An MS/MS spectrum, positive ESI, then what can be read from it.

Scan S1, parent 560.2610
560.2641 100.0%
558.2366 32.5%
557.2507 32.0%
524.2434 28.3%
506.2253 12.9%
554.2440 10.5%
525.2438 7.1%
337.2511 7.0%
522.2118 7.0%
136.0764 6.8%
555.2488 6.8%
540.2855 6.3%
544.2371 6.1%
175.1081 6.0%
Neutral losses: 2 H2O to 524.2434. Fragments with one fitting formula: 136.0764 C8H10NO+. Often a marker: 136.0764 (tyrosine immonium); isomers are possible. RT = 284 s

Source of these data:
Sample origin: Mus musculus
MS platform: maXis
Antibiotics: none
Treatment: high-fat diet
Genotype: Iga knockout
Strain: C57Bl/6
Method: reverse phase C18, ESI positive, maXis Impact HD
Extract: ethanol-water (9:1)
Health: SI, NASH, obese, no IgA
Material: feces
Time: 11 months
Study: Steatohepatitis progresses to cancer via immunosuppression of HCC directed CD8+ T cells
